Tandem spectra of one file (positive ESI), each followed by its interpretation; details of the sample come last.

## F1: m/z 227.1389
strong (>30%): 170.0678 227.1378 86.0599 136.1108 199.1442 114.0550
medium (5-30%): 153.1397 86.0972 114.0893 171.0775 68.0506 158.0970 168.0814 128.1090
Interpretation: [M+H]+ of C11H18N2O3; probably cyclo(L-Leu-L-4-Hyp), CC(C)CC1NC(=O)C2CC(O)CN2C1=O or a near isomer. A better scan would help confirm this. (p = 0.72). Retention time: 111 s.
Possible structures for C11H18N2O3 [M+H]+ (probability): 44% cyclo(L-Leu-L-4-Hyp), CC(C)CC1NC(=O)C2CC(O)CN2C1=O; 4% CCC(C)C1NC(=O)C2CC(O)CN2C1=O; 4% CC(C)CC1NC(=O)C2C(O)CCN2C1=O; 48% something else
Peak formulas, by exact mass: m/z 227.1378 precursor; m/z 199.1442 C10H19N2O2+ loss of CO; m/z 170.0678 C7H10N2O3+•; m/z 114.0550 C5H8NO2+; m/z 86.0972 C5H12N+; m/z 86.0599 C4H8NO+

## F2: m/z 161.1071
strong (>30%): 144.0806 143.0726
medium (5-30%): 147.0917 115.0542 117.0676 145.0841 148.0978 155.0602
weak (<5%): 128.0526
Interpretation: [M+H]+ of C10H12N2, probably Tryptamine, NCCc1c[nH]c2ccccc12. Likely class: Indoles and derivatives. (p = 0.82). Retention time: 80 s.
Possible structures for C10H12N2 [M+H]+ (probability): 82% Tryptamine, NCCc1c[nH]c2ccccc12; 18% something else
Peak formulas, by exact mass: m/z 147.0917 C9H11N2+ loss of CH2; m/z 144.0806 C10H10N+ loss of NH3; m/z 143.0726 C10H9N+•; m/z 115.0542 C9H7+ loss of CH6N2

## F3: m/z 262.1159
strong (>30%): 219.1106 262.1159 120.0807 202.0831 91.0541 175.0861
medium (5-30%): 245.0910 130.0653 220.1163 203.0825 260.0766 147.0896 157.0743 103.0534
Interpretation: Neutral losses: HNCO to 219.1106. Fragments with one fitting formula: 120.0807 C8H10N+, 91.0541 C7H7+. Commonly read as 120.0807 (phenylalanine immonium), 91.0541 (benzyl or tropylium), though other structures fit. Ranked ion formulas (unconfirmed): C11H17N3NaO3+ 0.26. Retention time: 122 s.

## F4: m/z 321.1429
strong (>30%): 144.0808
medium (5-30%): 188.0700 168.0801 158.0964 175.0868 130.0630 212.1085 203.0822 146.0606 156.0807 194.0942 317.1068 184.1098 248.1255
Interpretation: Likely formula C16H20N2O5 ([M+H]+, ion C16H21N2O5+). (p = 0.85). Retention time: 98 s.
Possible structures for C16H20N2O5 [M+H]+ (probability): 19% O=C(O)C1Cc2c([nH]c3ccccc23)C(CC(O)C(O)CO)N1 (in silico); 81% something else
Peak formulas, by exact mass: m/z 203.0822 C11H11N2O2+; m/z 194.0942 C11H14O3+•; m/z 188.0700 C11H10NO2+; m/z 175.0868 C10H11N2O+; m/z 168.0801 C12H10N+; m/z 158.0964 C11H12N+; m/z 156.0807 C11H10N+; m/z 146.0606 C9H8NO+; m/z 144.0808 C10H10N+

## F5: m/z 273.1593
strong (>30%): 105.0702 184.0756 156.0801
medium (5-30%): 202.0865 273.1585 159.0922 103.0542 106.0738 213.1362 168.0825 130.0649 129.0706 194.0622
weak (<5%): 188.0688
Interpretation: Fragments with one fitting formula: 159.0922 C10H11N2+, 130.0649 C9H8N+, 105.0702 C8H9+, 103.0542 C8H7+. Retention time: 95 s.

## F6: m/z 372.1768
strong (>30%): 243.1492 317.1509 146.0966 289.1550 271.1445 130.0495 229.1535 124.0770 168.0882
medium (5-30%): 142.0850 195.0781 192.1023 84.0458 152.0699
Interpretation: Composition C16H26N3O7+; not identified further. A better scan would help confirm this. Retention time: 188 s.

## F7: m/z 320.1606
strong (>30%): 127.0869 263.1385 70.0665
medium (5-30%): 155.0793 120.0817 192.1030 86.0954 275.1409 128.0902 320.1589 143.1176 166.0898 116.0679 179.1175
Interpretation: [M+H]+ of C16H21N3O4; probably Gly-Pro-Phe, NCC(=O)N1CCCC1C(=O)NC(Cc1ccccc1)C(=O)O or a near isomer. Likely class: Polypeptides. A better scan would help confirm this. (p = 0.71). Retention time: 170 s.
Possible structures for C16H21N3O4 [M+H]+ (probability): 71% Gly-Pro-Phe, NCC(=O)N1CCCC1C(=O)NC(Cc1ccccc1)C(=O)O; 29% something else
Peak formulas, by exact mass: m/z 320.1589 precursor; m/z 263.1385 C14H19N2O3+ loss of C2H3NO; m/z 179.1175 C10H15N2O+; m/z 143.1176 C7H15N2O+; m/z 127.0869 C6H11N2O+; m/z 120.0817 C8H10N+; m/z 86.0954 C5H12N+

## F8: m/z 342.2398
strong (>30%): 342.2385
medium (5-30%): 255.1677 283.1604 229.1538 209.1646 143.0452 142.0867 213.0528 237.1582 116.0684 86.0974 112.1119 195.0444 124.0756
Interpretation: Fragments with one fitting formula: 143.0452 C5H7N2O3+, 142.0867 C7H12NO2+, 124.0756 C7H10NO+, 112.1119 C7H14N+. Retention time: 109 s.

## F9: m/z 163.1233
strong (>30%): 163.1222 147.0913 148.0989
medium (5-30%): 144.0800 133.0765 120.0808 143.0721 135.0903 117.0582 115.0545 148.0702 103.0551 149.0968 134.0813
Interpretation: Tentative composition C10H15N2+. (p = 0.70). Retention time: 84 s.
Peak formulas, by exact mass: m/z 163.1222 precursor; m/z 148.0989 C9H12N2+•; m/z 147.0913 C9H11N2+ loss of CH4; m/z 133.0765 C8H9N2+ loss of C2H6; m/z 120.0808 C8H10N+ loss of C2H5N; m/z 117.0582 C8H7N+•; m/z 103.0551 C8H7+ loss of C2H8N2

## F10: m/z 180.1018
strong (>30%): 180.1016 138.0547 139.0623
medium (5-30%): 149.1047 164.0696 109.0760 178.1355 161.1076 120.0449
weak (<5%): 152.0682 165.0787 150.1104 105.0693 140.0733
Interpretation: Likely formula C10H13NO2 ([M+H]+, ion C10H14NO2+). (p = 0.75). Retention time: 78 s.
Peak formulas, by exact mass: m/z 180.1016 precursor; m/z 165.0787 C9H11NO2+•; m/z 164.0696 C9H10NO2+ loss of CH4; m/z 139.0623 C7H9NO2+•; m/z 138.0547 C7H8NO2+ loss of C3H6; m/z 120.0449 C7H6NO+ loss of C3H8O; m/z 105.0693 C8H9+ loss of C2H5NO2

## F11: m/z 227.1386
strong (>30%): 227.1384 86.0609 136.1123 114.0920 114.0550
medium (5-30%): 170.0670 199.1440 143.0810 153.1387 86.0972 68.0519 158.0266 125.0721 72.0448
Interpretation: [M+H]+ of C11H18N2O3; probably cyclo(L-Leu-L-4-Hyp), CC(C)CC1NC(=O)C2CC(O)CN2C1=O or a near isomer. Likely class: Carboxylic acids and derivatives. (p = 0.74). Retention time: 120 s.
Possible structures for C11H18N2O3 [M+H]+ (probability): 46% cyclo(L-Leu-L-4-Hyp), CC(C)CC1NC(=O)C2CC(O)CN2C1=O; 4% CCC(C)C1NC(=O)C2CC(O)CN2C1=O; 4% CC(C)CC1NC(=O)C2C(O)CCN2C1=O; 46% something else
Peak formulas, by exact mass: m/z 227.1384 precursor; m/z 199.1440 C10H19N2O2+ loss of CO; m/z 153.1387 C9H17N2+ loss of C2H2O3; m/z 143.0810 C6H11N2O2+ loss of C5H8O; m/z 136.1123 C9H14N+ loss of C2H5NO3; m/z 114.0920 C6H12NO+; m/z 114.0550 C5H8NO2+; m/z 86.0972 C5H12N+; m/z 86.0609 C4H8NO+; m/z 72.0448 C3H6NO+

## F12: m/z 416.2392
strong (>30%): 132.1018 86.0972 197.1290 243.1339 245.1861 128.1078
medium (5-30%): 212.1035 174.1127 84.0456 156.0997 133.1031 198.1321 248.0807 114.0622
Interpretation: Likely formula C19H33N3O7 ([M+H]+, ion C19H34N3O7+). (p = 0.76). Retention time: 180 s.
Peak formulas, by exact mass: m/z 245.1861 C12H25N2O3+; m/z 243.1339 C11H19N2O4+; m/z 212.1035 C9H14N3O3+; m/z 197.1290 C10H17N2O2+; m/z 174.1127 C8H16NO3+; m/z 132.1018 C6H14NO2+; m/z 128.1078 C7H14NO+; m/z 86.0972 C5H12N+

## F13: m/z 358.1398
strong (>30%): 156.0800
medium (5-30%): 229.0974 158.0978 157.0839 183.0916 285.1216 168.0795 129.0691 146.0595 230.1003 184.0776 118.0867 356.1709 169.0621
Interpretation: Tentative composition C18H20N3O5+. (p = 0.59). Retention time: 147 s.
Peak formulas, by exact mass: m/z 229.0974 C13H13N2O2+; m/z 183.0916 C12H11N2+; m/z 156.0800 C11H10N+; m/z 146.0595 C9H8NO+; m/z 129.0691 C10H9+; m/z 118.0867 C5H12NO2+

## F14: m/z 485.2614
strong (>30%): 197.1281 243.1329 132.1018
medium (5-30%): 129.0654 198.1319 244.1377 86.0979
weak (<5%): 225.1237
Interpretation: Tentative composition C22H37N4O8+. (p = 0.90). Retention time: 151 s.
Peak formulas, by exact mass: m/z 225.1237 C11H17N2O3+; m/z 197.1281 C10H17N2O2+; m/z 132.1018 C6H14NO2+; m/z 129.0654 C5H9N2O2+

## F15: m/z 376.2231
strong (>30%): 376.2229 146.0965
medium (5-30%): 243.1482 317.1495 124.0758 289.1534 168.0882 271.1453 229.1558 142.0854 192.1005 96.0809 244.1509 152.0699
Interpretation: Neutral losses: C3H9N to 317.1495. Fragments with one fitting formula: 168.0882 C6H10N5O+, 146.0965 C10H12N+, 124.0758 C7H10NO+, 96.0809 C6H10N+. Retention time: 186 s.

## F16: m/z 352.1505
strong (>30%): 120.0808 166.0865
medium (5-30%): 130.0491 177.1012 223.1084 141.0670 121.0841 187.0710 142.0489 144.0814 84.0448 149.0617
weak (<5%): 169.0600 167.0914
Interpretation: [M+H]+ of C16H21N3O6; a weak lead is Glu-Gly-Phe, NC(CCC(=O)O)C(=O)NCC(=O)NC(Cc1ccccc1)C(=O)O or something close to it. (p = 0.52). Retention time: 78 s.
Possible structures for C16H21N3O6 [M+H]+ (probability): 22% Glu-Gly-Phe, NC(CCC(=O)O)C(=O)NCC(=O)NC(Cc1ccccc1)C(=O)O; 6% NC(CCC(=O)NCC(=O)NC(Cc1ccccc1)C(=O)O)C(=O)O (in silico); 72% something else
Peak formulas, by exact mass: m/z 223.1084 C11H15N2O3+; m/z 187.0710 C7H11N2O4+; m/z 169.0600 C7H9N2O3+; m/z 166.0865 C9H12NO2+; m/z 144.0814 C10H10N+; m/z 142.0489 C6H8NO3+; m/z 130.0491 C5H8NO3+; m/z 120.0808 C8H10N+; m/z 84.0448 C4H6NO+

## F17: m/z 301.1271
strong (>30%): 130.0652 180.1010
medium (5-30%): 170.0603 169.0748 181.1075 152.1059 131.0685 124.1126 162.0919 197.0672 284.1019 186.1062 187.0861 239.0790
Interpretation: [M+Na]+ of C13H18N4O3; a weak lead is CN(CC(=O)NC(Cc1ccccc1)C(=O)O)C(=N)N or something close to it. This ion alone may not settle the call. (p = 0.65). Retention time: 98 s.
Peak formulas, by exact mass: m/z 239.0790 C12H12N2NaO2+ loss of CH6N2O; m/z 197.0672 C7H9N4O3+; m/z 187.0861 C11H11N2O+; m/z 180.1010 C10H14NO2+; m/z 170.0603 C11H8NO+; m/z 162.0919 C10H12NO+; m/z 152.1059 C7H12N4+•; m/z 130.0652 C9H8N+; m/z 124.1126 C8H14N+

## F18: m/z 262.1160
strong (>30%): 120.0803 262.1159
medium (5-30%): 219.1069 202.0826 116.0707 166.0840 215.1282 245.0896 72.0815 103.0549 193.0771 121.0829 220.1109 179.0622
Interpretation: Fragments with one fitting formula: 120.0803 C8H10N+, 116.0707 C5H10NO2+. Commonly read as 120.0803 (phenylalanine immonium), though other structures fit. Ranked ion formulas (unconfirmed): C11H17N3NaO3+ 0.15. Retention time: 129 s.

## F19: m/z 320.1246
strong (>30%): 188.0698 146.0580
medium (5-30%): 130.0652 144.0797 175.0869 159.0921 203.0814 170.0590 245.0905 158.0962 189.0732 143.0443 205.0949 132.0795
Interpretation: [M+H]+ of C15H17N3O5; a weak lead is aspartyltryptophan, NC(CC(=O)O)C(=O)NC(Cc1c[nH]c2ccccc12)C(=O)O or something close to it. Likely class: Carboxylic acids and derivatives. (p = 0.58). Retention time: 111 s.
Possible structures for C15H17N3O5 [M+H]+ (probability): 58% aspartyltryptophan, NC(CC(=O)O)C(=O)NC(Cc1c[nH]c2ccccc12)C(=O)O; 4% NC(CC(=O)NC(Cc1c[nH]c2ccccc12)C(=O)O)C(=O)O; 38% something else
Peak formulas, by exact mass: m/z 203.0814 C11H11N2O2+; m/z 188.0698 C11H10NO2+; m/z 175.0869 C10H11N2O+; m/z 170.0590 C11H8NO+; m/z 159.0921 C10H11N2+; m/z 158.0962 C11H12N+; m/z 143.0443 C5H7N2O3+; m/z 130.0652 C9H8N+

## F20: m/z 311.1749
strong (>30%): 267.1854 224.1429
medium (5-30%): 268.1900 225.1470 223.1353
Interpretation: Tentative composition C19H23N2O2+. (p = 0.62). Retention time: 160 s.
Peak formulas, by exact mass: m/z 267.1854 C18H23N2+ loss of CO2; m/z 224.1429 C16H18N+ loss of C3H5NO2

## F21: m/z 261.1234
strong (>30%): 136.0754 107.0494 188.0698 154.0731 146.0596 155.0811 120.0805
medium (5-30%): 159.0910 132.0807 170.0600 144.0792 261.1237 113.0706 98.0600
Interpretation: [M+H]+ of C14H16N2O3; probably cyclo(tyrosyl-prolyl), O=C1NC(Cc2ccc(O)cc2)C(=O)N2CCCC12 or a near isomer. (p = 0.75). Retention time: 96 s.
Possible structures for C14H16N2O3 [M+H]+ (probability): 75% cyclo(tyrosyl-prolyl), O=C1NC(Cc2ccc(O)cc2)C(=O)N2CCCC12; 4% O=C1NC2CCCN(C2=O)C1Cc1ccc(O)cc1; 21% something else
Peak formulas, by exact mass: m/z 261.1237 precursor; m/z 188.0698 C11H10NO2+ loss of C3H7NO; m/z 170.0600 C11H8NO+ loss of C3H9NO2; m/z 159.0910 C10H11N2+; m/z 155.0811 C7H11N2O2+; m/z 154.0731 C7H10N2O2+•; m/z 146.0596 C9H8NO+; m/z 136.0754 C8H10NO+; m/z 132.0807 C9H10N+; m/z 120.0805 C8H10N+; m/z 113.0706 C5H9N2O+; m/z 107.0494 C7H7O+; m/z 98.0600 C5H8NO+

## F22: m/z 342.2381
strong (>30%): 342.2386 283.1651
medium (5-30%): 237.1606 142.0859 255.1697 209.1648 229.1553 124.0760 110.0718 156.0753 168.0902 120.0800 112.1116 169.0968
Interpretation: Neutral losses: C3H9N to 283.1651. Fragments with one fitting formula: 142.0859 C7H12NO2+, 124.0760 C7H10NO+, 112.1116 C7H14N+. Ranked ion formulas (unconfirmed): C17H32N3O4+ 0.39. Retention time: 94 s.

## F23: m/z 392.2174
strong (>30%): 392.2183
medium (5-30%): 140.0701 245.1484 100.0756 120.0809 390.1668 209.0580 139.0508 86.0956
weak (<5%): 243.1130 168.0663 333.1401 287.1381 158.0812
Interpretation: [M+H]+ of C20H29N3O5; a weak lead is Ile-Pro-Tyr, CCC(C)C(N)C(=O)N1CCCC1C(=O)NC(Cc1ccc(O)cc1)C(=O)O or something close to it. A better scan would help confirm this. (p = 0.51). Retention time: 188 s.
Possible structures for C20H29N3O5 [M+H]+ (probability): 24% Ile-Pro-Tyr, CCC(C)C(N)C(=O)N1CCCC1C(=O)NC(Cc1ccc(O)cc1)C(=O)O; 12% Leu-Pro-Tyr, CC(C)CC(N)C(=O)N1CCCC1C(=O)NC(Cc1ccc(O)cc1)C(=O)O; 64% something else
Peak formulas, by exact mass: m/z 392.2183 precursor; m/z 287.1381 C16H19N2O3+; m/z 243.1130 C14H15N2O2+; m/z 209.0580 C12H7N3O+•; m/z 168.0663 C8H10NO3+; m/z 158.0812 C7H12NO3+; m/z 140.0701 C7H10NO2+; m/z 139.0508 C6H7N2O2+; m/z 120.0809 C8H10N+; m/z 100.0756 C5H10NO+; m/z 86.0956 C5H12N+

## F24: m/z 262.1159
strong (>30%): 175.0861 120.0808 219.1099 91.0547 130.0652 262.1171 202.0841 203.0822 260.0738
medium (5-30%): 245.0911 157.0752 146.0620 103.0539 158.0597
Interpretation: Neutral losses: HNCO to 219.1099. Fragments with one fitting formula: 120.0808 C8H10N+, 103.0539 C8H7+, 91.0547 C7H7+. Commonly read as 120.0808 (phenylalanine immonium), 91.0547 (benzyl or tropylium), though other structures fit. Ranked ion formulas (unconfirmed): C11H17N3NaO3+ 0.23. Retention time: 121 s.

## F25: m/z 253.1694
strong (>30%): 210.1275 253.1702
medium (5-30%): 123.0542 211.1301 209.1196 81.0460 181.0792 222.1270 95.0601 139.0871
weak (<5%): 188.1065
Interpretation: Ranked ion formulas (unconfirmed): C17H21N2+ 0.97. If right, neutral C17H20N2, [M+H]+. If C17H21N2+: fragment formulas: 222.1270 C16H16N+, 210.1275 C15H16N+, 95.0601 C5H7N2+. Retention time: 87 s.

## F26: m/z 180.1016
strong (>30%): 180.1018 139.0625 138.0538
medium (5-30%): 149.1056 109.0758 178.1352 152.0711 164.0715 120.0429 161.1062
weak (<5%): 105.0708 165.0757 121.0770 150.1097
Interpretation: Composition C10H14NO2+; not identified further. A better scan would help confirm this. Retention time: 80 s.

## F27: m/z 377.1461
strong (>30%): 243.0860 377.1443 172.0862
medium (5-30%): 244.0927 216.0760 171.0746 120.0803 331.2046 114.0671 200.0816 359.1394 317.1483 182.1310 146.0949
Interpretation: [M+H]+ of C17H20N4O6, probably Riboflavin, Cc1cc2nc3c(=O)[nH]c(=O)nc-3n(CC(O)C(O)C(O)CO)c2cc1C. (p = 0.89). Retention time: 198 s.
Possible structures for C17H20N4O6 [M+H]+ (probability): 89% Riboflavin, Cc1cc2nc3c(=O)[nH]c(=O)nc-3n(CC(O)C(O)C(O)CO)c2cc1C; 11% something else
Peak formulas, by exact mass: m/z 377.1443 precursor; m/z 244.0927 C9H14N3O5+; m/z 243.0860 C11H15O6+; m/z 216.0760 C11H10N3O2+; m/z 200.0816 C11H10N3O+; m/z 172.0862 C10H10N3+; m/z 120.0803 C8H10N+

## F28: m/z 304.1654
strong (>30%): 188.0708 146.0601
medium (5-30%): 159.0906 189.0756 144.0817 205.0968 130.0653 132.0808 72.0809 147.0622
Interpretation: [M+H]+ of C16H21N3O3; a weak lead is Val-trp, CC(C)C(N)C(=O)NC(Cc1c[nH]c2ccccc12)C(=O)O or something close to it. Likely class: Carboxylic acids and derivatives. (p = 0.62). Retention time: 173 s.
Possible structures for C16H21N3O3 [M+H]+ (probability): 62% Val-trp, CC(C)C(N)C(=O)NC(Cc1c[nH]c2ccccc12)C(=O)O; 7% 2-(2-aminopentanoylamino)-3-(1H-indol-3-yl)propanoic acid, CCCC(N)C(=O)NC(Cc1c[nH]c2ccccc12)C(=O)O; 4% tryptophylvaline, CC(C)C(NC(=O)C(N)Cc1c[nH]c2ccccc12)C(=O)O; 27% something else
Peak formulas, by exact mass: m/z 205.0968 C11H13N2O2+ loss of C5H9NO; m/z 188.0708 C11H10NO2+; m/z 146.0601 C9H8NO+; m/z 144.0817 C10H10N+; m/z 132.0808 C9H10N+; m/z 130.0653 C9H8N+; m/z 72.0809 C4H10N+

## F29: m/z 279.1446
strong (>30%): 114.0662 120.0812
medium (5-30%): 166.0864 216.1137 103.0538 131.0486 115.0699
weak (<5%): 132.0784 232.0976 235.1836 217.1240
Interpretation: [M+H]+ of C13H18N4O3; a weak lead is CN(CC(=O)NC(Cc1ccccc1)C(=O)O)C(=N)N or something close to it. (p = 0.64). Retention time: 95 s.
Possible structures for C13H18N4O3 [M+H]+ (probability): 64% CN(CC(=O)NC(Cc1ccccc1)C(=O)O)C(=N)N; 36% something else
Peak formulas, by exact mass: m/z 216.1137 C12H14N3O+ loss of CH5NO2; m/z 166.0864 C9H12NO2+; m/z 131.0486 C9H7O+; m/z 120.0812 C8H10N+; m/z 114.0662 C4H8N3O+; m/z 103.0538 C8H7+

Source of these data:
Source given for the study: food metagenome
MS platform: maXis
Sample metadata: material: food; method: C18 reverse phase, positive ESI, maXis Impact HD
Dataset: GFOP - Food - Plate1-26;28
Tags: Food, Global FoodOmics, GFOP, Beverage
